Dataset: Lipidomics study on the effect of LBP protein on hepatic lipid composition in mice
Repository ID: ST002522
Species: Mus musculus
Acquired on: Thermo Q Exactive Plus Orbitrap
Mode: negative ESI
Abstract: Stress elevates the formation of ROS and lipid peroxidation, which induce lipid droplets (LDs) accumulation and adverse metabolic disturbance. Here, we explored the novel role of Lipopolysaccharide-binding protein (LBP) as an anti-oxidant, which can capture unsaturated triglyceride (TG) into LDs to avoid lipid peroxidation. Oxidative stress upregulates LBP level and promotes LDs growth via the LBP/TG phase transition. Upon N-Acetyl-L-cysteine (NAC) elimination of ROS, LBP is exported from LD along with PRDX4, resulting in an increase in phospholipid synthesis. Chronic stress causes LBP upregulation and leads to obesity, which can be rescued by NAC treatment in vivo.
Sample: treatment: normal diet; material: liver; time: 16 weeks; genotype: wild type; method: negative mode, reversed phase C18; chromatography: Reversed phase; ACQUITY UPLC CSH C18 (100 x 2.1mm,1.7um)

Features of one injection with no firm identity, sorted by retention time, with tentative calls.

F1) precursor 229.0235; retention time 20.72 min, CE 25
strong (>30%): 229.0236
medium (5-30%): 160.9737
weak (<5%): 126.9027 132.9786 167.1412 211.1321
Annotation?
Reads as inorganic or metal-containing ion. (p = 0.80)

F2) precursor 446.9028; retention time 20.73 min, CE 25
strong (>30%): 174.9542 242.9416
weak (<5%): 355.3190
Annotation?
Reads as inorganic or metal-containing ion. (p = 0.65)

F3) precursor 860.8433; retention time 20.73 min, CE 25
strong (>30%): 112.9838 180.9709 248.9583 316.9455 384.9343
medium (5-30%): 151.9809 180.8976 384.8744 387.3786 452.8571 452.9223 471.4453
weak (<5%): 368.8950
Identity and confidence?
Reads as salt cluster ion (C13H9O22F6Na10-). (p = 0.63)

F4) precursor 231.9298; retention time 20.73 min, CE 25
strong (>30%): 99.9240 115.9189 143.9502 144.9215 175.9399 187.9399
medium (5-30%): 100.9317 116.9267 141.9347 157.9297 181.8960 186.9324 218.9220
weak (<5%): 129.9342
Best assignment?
Reads as inorganic or metal-containing ion. (p = 0.80)

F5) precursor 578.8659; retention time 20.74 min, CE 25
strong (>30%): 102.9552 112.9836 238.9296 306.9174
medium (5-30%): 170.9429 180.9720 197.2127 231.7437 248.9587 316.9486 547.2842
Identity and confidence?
Reads as inorganic or metal-containing ion. (p = 0.80)

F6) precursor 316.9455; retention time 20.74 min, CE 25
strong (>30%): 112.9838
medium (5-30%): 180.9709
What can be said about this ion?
Reads as salt cluster ion (C5HO6F6Na2-). (p = 0.95)

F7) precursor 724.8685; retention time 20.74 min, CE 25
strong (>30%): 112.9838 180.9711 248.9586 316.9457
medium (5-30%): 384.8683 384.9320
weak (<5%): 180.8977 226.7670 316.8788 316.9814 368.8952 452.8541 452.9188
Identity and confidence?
Reads as salt cluster ion (C11H7O18F6Na8-). (p = 0.87)

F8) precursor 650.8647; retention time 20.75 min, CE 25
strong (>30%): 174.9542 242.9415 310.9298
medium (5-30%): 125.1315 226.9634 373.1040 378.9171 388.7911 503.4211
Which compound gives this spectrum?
Reads as inorganic or metal-containing ion. This scan alone may not settle the call. (p = 0.78)

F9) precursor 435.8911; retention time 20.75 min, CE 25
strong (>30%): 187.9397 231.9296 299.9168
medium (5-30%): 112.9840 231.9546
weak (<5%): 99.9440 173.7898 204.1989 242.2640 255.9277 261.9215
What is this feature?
Reads as inorganic or metal-containing ion. (p = 0.80)

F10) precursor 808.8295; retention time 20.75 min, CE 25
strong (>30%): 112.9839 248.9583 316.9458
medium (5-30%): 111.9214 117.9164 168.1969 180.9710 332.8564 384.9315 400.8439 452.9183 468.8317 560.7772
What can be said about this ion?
Reads as salt cluster ion (C12H12O24Na10K-). (p = 0.84)

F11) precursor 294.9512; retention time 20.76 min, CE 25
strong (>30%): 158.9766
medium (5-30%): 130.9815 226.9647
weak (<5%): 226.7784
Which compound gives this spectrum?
Reads as inorganic or metal-containing ion. This scan alone may not settle the call. (p = 0.78)

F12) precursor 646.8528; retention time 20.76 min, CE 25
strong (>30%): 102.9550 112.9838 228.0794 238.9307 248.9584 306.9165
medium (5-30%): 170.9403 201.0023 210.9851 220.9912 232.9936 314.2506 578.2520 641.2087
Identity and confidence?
Reads as inorganic or metal-containing ion. (p = 0.80)

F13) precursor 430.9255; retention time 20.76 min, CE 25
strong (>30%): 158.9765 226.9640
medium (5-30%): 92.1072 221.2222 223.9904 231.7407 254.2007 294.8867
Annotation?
Reads as inorganic or metal-containing ion. (p = 0.80)

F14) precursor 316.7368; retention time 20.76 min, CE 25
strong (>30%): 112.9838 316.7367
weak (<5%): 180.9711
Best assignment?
Reads as inorganic or metal-containing ion. (p = 0.80) The spectrum may be mixed.

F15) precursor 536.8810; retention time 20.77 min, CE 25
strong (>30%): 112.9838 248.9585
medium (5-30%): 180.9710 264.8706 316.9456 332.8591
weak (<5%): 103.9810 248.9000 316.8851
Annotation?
Reads as inorganic or metal-containing ion. (p = 0.80)

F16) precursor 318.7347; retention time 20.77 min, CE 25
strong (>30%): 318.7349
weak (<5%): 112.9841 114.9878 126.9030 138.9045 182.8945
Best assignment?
Reads as inorganic or metal-containing ion. (p = 0.80)

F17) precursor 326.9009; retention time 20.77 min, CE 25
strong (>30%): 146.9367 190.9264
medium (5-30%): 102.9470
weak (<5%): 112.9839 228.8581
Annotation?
Reads as inorganic or metal-containing ion. (p = 0.80)

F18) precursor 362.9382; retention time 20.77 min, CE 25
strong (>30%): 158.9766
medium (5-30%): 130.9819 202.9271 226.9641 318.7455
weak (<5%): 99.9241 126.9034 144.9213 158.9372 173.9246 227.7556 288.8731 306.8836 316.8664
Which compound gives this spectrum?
Reads as inorganic or metal-containing ion. (p = 0.80)

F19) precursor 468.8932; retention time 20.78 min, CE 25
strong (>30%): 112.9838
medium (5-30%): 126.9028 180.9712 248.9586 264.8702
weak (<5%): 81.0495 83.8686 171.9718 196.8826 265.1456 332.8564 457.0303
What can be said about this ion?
Reads as salt cluster ion (C7H3O10F6Na3K-). (p = 0.67)

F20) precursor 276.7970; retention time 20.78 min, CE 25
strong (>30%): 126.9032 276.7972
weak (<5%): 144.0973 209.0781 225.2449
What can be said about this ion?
Reads as inorganic or metal-containing ion. (p = 0.65)

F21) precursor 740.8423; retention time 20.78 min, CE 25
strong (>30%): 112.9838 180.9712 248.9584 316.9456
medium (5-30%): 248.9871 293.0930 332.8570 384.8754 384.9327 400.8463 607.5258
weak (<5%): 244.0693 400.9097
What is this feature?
Reads as salt cluster ion (C11H11O22Na9K-). (p = 0.82)

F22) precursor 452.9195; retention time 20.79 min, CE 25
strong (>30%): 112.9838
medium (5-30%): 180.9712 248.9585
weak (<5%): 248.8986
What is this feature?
Reads as inorganic or metal-containing ion. (p = 0.80)

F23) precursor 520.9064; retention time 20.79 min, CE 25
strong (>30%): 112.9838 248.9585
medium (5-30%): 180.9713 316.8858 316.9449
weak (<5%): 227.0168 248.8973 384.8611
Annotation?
Reads as inorganic or metal-containing ion. (p = 0.80)

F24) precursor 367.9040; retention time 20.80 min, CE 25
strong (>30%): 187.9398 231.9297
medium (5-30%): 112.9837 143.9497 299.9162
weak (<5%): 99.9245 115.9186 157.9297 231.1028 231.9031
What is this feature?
Reads as inorganic or metal-containing ion. (p = 0.80)

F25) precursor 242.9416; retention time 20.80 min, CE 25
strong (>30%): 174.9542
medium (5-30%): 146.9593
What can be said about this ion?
Reads as inorganic or metal-containing ion. This scan alone may not settle the call. (p = 0.78)

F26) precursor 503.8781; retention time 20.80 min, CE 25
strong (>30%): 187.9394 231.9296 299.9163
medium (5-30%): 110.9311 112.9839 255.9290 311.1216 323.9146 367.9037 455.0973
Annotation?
Reads as inorganic or metal-containing ion. (p = 0.80)

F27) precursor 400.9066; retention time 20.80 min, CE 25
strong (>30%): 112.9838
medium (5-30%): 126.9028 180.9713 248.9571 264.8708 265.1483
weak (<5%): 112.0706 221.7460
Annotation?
Reads as salt cluster ion (C6O6F9NaK-). (p = 0.94)

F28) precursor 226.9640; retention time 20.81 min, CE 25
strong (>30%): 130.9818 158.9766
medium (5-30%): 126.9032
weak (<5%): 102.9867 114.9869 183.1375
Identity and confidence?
Reads as inorganic or metal-containing ion. (p = 0.80)

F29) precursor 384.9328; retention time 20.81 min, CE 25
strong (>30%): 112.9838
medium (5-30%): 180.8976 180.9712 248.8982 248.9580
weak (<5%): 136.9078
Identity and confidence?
Reads as salt cluster ion (C6O6F9Na2-). (p = 0.96)
